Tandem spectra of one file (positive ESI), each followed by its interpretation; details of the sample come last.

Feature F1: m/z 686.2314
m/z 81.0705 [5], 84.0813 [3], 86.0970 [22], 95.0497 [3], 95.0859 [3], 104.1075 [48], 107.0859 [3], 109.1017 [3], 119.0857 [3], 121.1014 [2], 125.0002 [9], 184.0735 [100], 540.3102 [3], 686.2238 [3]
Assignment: Low-mass fragments fit 104.1075 C5H14NO+, 86.0970 C5H12N+. Possible markers: 104.1075 (choline). Retention 550 s.

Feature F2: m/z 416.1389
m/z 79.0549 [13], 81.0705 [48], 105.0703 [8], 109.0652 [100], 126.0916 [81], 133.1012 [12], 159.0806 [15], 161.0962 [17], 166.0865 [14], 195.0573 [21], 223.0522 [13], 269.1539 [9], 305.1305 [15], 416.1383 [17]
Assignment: Tentative composition C20H28Cl2NO4+. Retention 551 s.
Peaks: m/z 79.0549 C6H7+; m/z 81.0705 C6H9+; m/z 105.0703 C8H9+; m/z 109.0652 C7H9O+; m/z 126.0916 C7H12NO+; m/z 159.0806 C11H11O+; m/z 161.0962 C11H13O+; m/z 166.0865 C9H12NO2+; m/z 195.0573 C11H12ClO+; m/z 223.0522 C12H12ClO2+; m/z 269.1539 C18H21O2+; m/z 305.1305 C18H22ClO2+; m/z 416.1383 C20H28Cl2NO4+ precursor

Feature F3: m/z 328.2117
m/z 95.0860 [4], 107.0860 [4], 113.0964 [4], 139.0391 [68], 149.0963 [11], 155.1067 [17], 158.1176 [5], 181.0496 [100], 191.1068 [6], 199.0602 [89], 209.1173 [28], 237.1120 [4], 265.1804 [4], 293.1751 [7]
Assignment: Ion C17H30NO5+, likely [M+NH4]+ of C17H26O5; structure open. Retention 551 s.
Peaks: m/z 113.0964 C7H13O+; m/z 139.0391 C7H7O3+; m/z 149.0963 C10H13O+; m/z 155.1067 C9H15O2+; m/z 158.1176 C8H16NO2+; m/z 199.0602 C9H11O5+; m/z 209.1173 C12H17O3+; m/z 293.1751 C17H25O4+ (loss of H2O + NH3)

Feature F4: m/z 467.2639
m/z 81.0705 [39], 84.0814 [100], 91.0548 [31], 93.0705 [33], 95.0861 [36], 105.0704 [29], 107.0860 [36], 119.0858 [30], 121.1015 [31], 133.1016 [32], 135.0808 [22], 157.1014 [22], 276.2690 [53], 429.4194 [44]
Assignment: Low-mass fragments fit 157.1014 C12H13+, 135.0808 C9H11O+, 121.1015 C9H13+, 119.0858 C9H11+, 107.0860 C8H11+, 105.0704 C8H9+, 95.0861 C7H11+, 93.0705 C7H9+, 91.0548 C7H7+, 84.0814 C5H10N+, 81.0705 C6H9+. Possible markers: 91.0548 (benzyl or tropylium), 84.0814 (lysine or pipecolate immonium). Retention 551 s.

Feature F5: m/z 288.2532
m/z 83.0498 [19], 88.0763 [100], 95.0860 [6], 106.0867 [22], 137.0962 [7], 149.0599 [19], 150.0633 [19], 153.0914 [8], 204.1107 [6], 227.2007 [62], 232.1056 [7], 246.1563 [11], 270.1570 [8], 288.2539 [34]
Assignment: Tentatively Lauryl diethanolamide, CCCCCCCCCCCC(=O)N(CCO)CCO or a related isomer (C16H33NO3, [M+H]+). Likely class: Fatty Acyls. Retention 552 s.
Possible structures for C16H33NO3 [M+H]+ (probability): Lauryl diethanolamide, CCCCCCCCCCCC(=O)N(CCO)CCO, p=32%; not listed, p=68%
Peaks: m/z 83.0498 C5H7O+; m/z 88.0763 C4H10NO+; m/z 95.0860 C7H11+; m/z 106.0867 C4H12NO2+; m/z 137.0962 C9H13O+; m/z 153.0914 C9H13O2+; m/z 227.2007 C14H27O2+ (loss of C2H7NO); m/z 288.2539 C16H34NO3+ precursor

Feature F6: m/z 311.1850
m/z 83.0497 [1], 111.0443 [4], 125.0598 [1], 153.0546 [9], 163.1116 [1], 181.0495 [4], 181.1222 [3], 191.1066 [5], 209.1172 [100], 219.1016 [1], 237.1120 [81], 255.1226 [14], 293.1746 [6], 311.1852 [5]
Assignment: Tentative composition C17H27O5+. Retention 553 s.
Peaks: m/z 111.0443 C6H7O2+; m/z 153.0546 C8H9O3+; m/z 181.0495 C9H9O4+; m/z 191.1066 C12H15O2+; m/z 209.1172 C12H17O3+; m/z 237.1120 C13H17O4+ (loss of C4H10O); m/z 255.1226 C13H19O5+ (loss of C4H8); m/z 311.1852 C17H27O5+ precursor

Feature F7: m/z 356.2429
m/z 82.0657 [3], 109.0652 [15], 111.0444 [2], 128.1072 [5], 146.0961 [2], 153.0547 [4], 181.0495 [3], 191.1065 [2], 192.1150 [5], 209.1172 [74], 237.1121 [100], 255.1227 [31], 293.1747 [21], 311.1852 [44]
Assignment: Ion C19H34NO5+, likely [M+NH4]+ of C19H30O5; structure open. Retention 554 s.

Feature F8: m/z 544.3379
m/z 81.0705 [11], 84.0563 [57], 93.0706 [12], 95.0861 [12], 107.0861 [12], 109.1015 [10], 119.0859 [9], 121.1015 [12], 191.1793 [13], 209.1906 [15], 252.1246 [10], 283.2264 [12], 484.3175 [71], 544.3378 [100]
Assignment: Ion C30H46N3O6+, likely [M+H]+ of C30H45N3O6; structure open. Retention 554 s.
Peaks: m/z 81.0705 C6H9+; m/z 84.0563 C3H6N3+; m/z 93.0706 C7H9+; m/z 95.0861 C7H11+; m/z 107.0861 C8H11+; m/z 109.1015 C8H13+; m/z 119.0859 C9H11+; m/z 121.1015 C9H13+; m/z 191.1793 C14H23+; m/z 209.1906 C14H25O+; m/z 252.1246 C13H18NO4+; m/z 484.3175 C28H42N3O4+ (loss of C2H4O2); m/z 544.3378 C30H46N3O6+ precursor

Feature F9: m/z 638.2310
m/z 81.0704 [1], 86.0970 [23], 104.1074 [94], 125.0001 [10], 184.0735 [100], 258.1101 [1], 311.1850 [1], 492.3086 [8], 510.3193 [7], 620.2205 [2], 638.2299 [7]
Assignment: Low-mass fragments fit 104.1074 C5H14NO+, 86.0970 C5H12N+. Possible markers: 104.1074 (choline). Retention 555 s.

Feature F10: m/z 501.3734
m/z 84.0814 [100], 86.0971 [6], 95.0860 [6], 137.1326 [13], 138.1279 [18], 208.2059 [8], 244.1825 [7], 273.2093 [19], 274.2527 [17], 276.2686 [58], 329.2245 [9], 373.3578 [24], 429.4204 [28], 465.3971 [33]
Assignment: Neutral losses: HCl to 465.3971. Low-mass fragments fit 138.1279 C9H16N+, 137.1326 C10H17+, 95.0860 C7H11+, 86.0971 C5H12N+, 84.0814 C5H10N+. Possible markers: 84.0814 (lysine or pipecolate immonium). Retention 555 s.

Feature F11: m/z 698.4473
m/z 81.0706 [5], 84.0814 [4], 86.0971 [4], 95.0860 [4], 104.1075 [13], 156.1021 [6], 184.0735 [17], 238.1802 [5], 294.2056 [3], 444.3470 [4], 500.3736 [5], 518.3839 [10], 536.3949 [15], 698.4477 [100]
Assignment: Neutral losses: C6H10O5 to 536.3949. Low-mass fragments fit 156.1021 C8H14NO2+, 104.1075 C5H14NO+, 95.0860 C7H11+, 86.0971 C5H12N+, 84.0814 C5H10N+, 81.0706 C6H9+. Possible markers: 104.1075 (choline), 84.0814 (lysine or pipecolate immonium). Retention 556 s.

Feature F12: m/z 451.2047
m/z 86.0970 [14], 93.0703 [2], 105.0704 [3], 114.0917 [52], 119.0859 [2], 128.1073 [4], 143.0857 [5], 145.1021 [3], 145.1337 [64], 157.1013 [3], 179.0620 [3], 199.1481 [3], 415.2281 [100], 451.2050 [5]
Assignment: Neutral losses: HCl to 415.2281. Low-mass fragments fit 145.1337 C7H17N2O+, 143.0857 C11H11+, 114.0917 C6H12NO+, 86.0970 C5H12N+. Retention 558 s.

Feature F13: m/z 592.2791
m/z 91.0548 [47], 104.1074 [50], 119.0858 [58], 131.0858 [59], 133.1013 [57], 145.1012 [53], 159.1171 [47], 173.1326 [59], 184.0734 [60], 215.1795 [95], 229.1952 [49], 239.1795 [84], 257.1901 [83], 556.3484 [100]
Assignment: Low-mass fragments fit 173.1326 C13H17+, 159.1171 C12H15+, 131.0858 C10H11+, 119.0858 C9H11+, 104.1074 C5H14NO+, 91.0548 C7H7+. Possible markers: 104.1074 (choline), 91.0548 (benzyl or tropylium). Retention 561 s.

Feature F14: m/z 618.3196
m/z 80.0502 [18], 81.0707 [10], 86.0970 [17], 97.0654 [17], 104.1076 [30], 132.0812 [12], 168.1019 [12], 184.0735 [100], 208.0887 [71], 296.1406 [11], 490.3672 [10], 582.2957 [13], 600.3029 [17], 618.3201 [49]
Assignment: Low-mass fragments fit 132.0812 C9H10N+, 104.1076 C5H14NO+, 97.0654 C6H9O+, 86.0970 C5H12N+, 80.0502 C5H6N+. Possible markers: 104.1076 (choline). Retention 563 s.

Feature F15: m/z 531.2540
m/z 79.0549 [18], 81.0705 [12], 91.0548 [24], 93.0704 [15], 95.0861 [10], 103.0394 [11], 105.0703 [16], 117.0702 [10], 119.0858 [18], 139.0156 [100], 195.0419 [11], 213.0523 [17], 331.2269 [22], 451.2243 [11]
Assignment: Low-mass fragments fit 119.0858 C9H11+, 117.0702 C9H9+, 105.0703 C8H9+, 103.0394 C4H7O3+, 95.0861 C7H11+, 93.0704 C7H9+, 91.0548 C7H7+, 81.0705 C6H9+, 79.0549 C6H7+. Possible markers: 91.0548 (benzyl or tropylium). Ranked ion formulas (unconfirmed): C26H44O7PS+, score 0.10. Retention 563 s.

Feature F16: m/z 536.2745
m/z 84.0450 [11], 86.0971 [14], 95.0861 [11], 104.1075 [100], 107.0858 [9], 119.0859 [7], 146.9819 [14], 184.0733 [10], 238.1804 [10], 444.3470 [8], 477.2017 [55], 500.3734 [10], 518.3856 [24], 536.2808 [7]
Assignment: Tentatively the lipid LPC 18:5 (C26H44NO7P, [M+Na]+). This ion alone may not settle the call. Retention 564 s.
Peaks: m/z 84.0450 C4H6NO+; m/z 86.0971 C5H12N+; m/z 95.0861 C7H11+; m/z 104.1075 C5H14NO+; m/z 107.0858 C8H11+; m/z 119.0859 C9H11+; m/z 146.9819 C2H5NaO4P+; m/z 238.1804 C14H24NO2+; m/z 477.2017 C23H35NaO7P+ (loss of C3H9N); m/z 536.2808 C26H44NNaO7P+ precursor

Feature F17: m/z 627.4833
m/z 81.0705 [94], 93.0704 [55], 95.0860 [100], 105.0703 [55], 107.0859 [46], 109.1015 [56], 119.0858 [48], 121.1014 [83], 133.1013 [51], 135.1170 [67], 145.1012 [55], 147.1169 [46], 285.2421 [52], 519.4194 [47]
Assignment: Ion C36H67O8+, likely [M+H]+ of C36H66O8; structure open. Retention 567 s.
Peaks: m/z 81.0705 C6H9+; m/z 93.0704 C7H9+; m/z 95.0860 C7H11+; m/z 105.0703 C8H9+; m/z 107.0859 C8H11+; m/z 109.1015 C8H13+; m/z 119.0858 C9H11+; m/z 121.1014 C9H13+; m/z 135.1170 C10H15+; m/z 147.1169 C11H15+

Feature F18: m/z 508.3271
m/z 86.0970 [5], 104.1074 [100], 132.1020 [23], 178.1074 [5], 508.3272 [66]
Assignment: [M+H]+ of C28H45NO7; probably CCC=CCC=CCC=CCC=CCC=CCC(=O)OCC(O)COC(OCC[N+](C)(C)C)C(=O)[O-] or a near isomer. Retention 568 s.
Possible structures for C28H45NO7 [M+H]+ (probability): CCC=CCC=CCC=CCC=CCC=CCC(=O)OCC(O)COC(OCC[N+](C)(C)C)C(=O)[O-], p=71%; not listed, p=29%
Peaks: m/z 86.0970 C5H12N+; m/z 104.1074 C5H14NO+; m/z 132.1020 C6H14NO2+; m/z 178.1074 C7H16NO4+; m/z 508.3272 C28H46NO7+ precursor

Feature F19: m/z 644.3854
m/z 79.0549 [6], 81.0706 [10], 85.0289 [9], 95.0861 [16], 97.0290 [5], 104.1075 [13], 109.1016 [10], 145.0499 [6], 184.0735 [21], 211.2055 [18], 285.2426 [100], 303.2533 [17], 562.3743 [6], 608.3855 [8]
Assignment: Tentative composition C29H58NO14+. Retention 569 s.
Peaks: m/z 79.0549 C6H7+; m/z 81.0706 C6H9+; m/z 85.0289 C4H5O2+; m/z 95.0861 C7H11+; m/z 97.0290 C5H5O2+; m/z 109.1016 C8H13+; m/z 145.0499 C6H9O4+; m/z 184.0735 C9H12O4+•; m/z 211.2055 C14H27O+; m/z 285.2426 C17H33O3+; m/z 303.2533 C17H35O4+

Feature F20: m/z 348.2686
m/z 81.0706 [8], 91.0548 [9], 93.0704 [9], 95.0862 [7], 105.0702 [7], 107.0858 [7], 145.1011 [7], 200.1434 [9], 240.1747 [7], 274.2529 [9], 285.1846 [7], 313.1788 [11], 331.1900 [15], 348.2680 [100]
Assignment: Low-mass fragments fit 107.0858 C8H11+, 105.0702 C8H9+, 95.0862 C7H11+, 93.0704 C7H9+, 91.0548 C7H7+, 81.0706 C6H9+. Possible markers: 91.0548 (benzyl or tropylium). Retention 569 s.

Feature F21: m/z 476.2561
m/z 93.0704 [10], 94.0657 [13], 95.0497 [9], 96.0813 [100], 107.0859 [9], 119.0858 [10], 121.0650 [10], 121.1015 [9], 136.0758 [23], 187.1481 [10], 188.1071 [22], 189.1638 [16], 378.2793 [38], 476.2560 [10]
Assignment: Neutral losses: H3PO4 to 378.2793. Low-mass fragments fit 136.0758 C8H10NO+, 121.1015 C9H13+, 121.0650 C8H9O+, 119.0858 C9H11+, 107.0859 C8H11+, 96.0813 C6H10N+, 95.0497 C6H7O+, 94.0657 C6H8N+, 93.0704 C7H9+. Possible markers: 136.0758 (tyrosine immonium). Ranked ion formulas (unconfirmed): C26H39NO5P+, score 0.37. Retention 570 s.

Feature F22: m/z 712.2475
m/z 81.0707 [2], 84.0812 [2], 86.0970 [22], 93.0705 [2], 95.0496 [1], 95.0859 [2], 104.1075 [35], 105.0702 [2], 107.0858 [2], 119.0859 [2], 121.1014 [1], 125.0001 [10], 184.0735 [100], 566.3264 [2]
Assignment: Low-mass fragments fit 104.1075 C5H14NO+, 86.0970 C5H12N+. Possible markers: 104.1075 (choline). Retention 570 s.

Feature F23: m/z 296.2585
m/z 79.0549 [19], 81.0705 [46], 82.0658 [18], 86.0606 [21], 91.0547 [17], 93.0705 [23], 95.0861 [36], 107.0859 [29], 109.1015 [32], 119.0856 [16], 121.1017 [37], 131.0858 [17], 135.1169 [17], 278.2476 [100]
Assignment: Ion formula C18H34NO2+; adduct and structure open. Retention 571 s.
Peaks: m/z 79.0549 C6H7+; m/z 81.0705 C6H9+; m/z 82.0658 C5H8N+; m/z 86.0606 C4H8NO+; m/z 91.0547 C7H7+; m/z 93.0705 C7H9+; m/z 95.0861 C7H11+; m/z 107.0859 C8H11+; m/z 109.1015 C8H13+; m/z 119.0856 C9H11+; m/z 121.1017 C9H13+; m/z 131.0858 C10H11+; m/z 135.1169 C10H15+

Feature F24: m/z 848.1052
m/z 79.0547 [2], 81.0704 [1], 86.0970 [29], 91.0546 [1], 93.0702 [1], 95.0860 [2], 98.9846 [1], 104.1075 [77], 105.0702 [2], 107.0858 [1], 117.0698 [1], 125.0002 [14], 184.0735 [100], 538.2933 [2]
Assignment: Low-mass fragments fit 104.1075 C5H14NO+, 86.0970 C5H12N+. Possible markers: 104.1075 (choline). Retention 571 s.

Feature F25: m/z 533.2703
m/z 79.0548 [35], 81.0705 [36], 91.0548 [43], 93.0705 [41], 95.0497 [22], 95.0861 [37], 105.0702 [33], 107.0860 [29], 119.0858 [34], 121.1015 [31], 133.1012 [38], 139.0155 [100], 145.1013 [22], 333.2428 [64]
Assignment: Low-mass fragments fit 121.1015 C9H13+, 119.0858 C9H11+, 107.0860 C8H11+, 105.0702 C8H9+, 95.0861 C7H11+, 95.0497 C6H7O+, 93.0705 C7H9+, 91.0548 C7H7+, 81.0705 C6H9+, 79.0548 C6H7+. Possible markers: 91.0548 (benzyl or tropylium). Retention 572 s.

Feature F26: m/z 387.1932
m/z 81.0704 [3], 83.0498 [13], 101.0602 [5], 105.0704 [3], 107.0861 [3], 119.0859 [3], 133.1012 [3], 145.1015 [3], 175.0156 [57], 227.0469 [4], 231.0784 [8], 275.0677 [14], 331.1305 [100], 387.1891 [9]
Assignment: Tentative composition C21H27N2O5+. Retention 574 s.
Peaks: m/z 83.0498 C5H7O+; m/z 101.0602 C5H9O2+; m/z 275.0677 C13H11N2O5+; m/z 331.1305 C17H19N2O5+ (loss of C4H8); m/z 387.1891 C21H27N2O5+ precursor

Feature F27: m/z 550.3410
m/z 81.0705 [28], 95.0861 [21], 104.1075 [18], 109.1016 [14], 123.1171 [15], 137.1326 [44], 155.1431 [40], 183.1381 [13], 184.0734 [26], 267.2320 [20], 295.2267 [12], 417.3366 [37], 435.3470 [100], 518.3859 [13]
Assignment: Ion C27H52NO8S+, likely [M+NH4]+ of C27H48O8S; structure open. Retention 576 s.
Peaks: m/z 81.0705 C6H9+; m/z 95.0861 C7H11+; m/z 109.1016 C8H13+; m/z 123.1171 C9H15+; m/z 137.1326 C10H17+; m/z 155.1431 C10H19O+; m/z 183.1381 C11H19O2+; m/z 184.0734 C9H12O4+•; m/z 267.2320 C17H31O2+; m/z 295.2267 C18H31O3+

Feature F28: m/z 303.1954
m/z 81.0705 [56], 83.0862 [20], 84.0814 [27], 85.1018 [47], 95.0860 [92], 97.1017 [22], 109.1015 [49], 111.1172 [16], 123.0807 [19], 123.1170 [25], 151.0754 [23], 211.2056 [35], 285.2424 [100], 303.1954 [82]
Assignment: Low-mass fragments fit 123.1170 C9H15+, 123.0807 C8H11O+, 111.1172 C8H15+, 109.1015 C8H13+, 97.1017 C7H13+, 95.0860 C7H11+, 85.1018 C6H13+, 84.0814 C5H10N+, 83.0862 C6H11+, 81.0705 C6H9+. Possible markers: 84.0814 (lysine or pipecolate immonium). Retention 576 s.

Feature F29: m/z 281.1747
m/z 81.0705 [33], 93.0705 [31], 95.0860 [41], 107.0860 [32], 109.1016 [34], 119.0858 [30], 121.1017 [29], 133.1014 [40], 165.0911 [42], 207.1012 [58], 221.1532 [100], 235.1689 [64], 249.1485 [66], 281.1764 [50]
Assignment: Ion C16H25O4+, likely [M+H]+ of C16H24O4; structure open. Retention 577 s.
Peaks: m/z 81.0705 C6H9+; m/z 93.0705 C7H9+; m/z 95.0860 C7H11+; m/z 107.0860 C8H11+; m/z 109.1016 C8H13+; m/z 119.0858 C9H11+; m/z 121.1017 C9H13+; m/z 165.0911 C10H13O2+; m/z 249.1485 C15H21O3+ (loss of CH4O); m/z 281.1764 C16H25O4+ precursor

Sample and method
Source given for the study: environmental samples
Mass spectrometer: Q Exactive
Preparation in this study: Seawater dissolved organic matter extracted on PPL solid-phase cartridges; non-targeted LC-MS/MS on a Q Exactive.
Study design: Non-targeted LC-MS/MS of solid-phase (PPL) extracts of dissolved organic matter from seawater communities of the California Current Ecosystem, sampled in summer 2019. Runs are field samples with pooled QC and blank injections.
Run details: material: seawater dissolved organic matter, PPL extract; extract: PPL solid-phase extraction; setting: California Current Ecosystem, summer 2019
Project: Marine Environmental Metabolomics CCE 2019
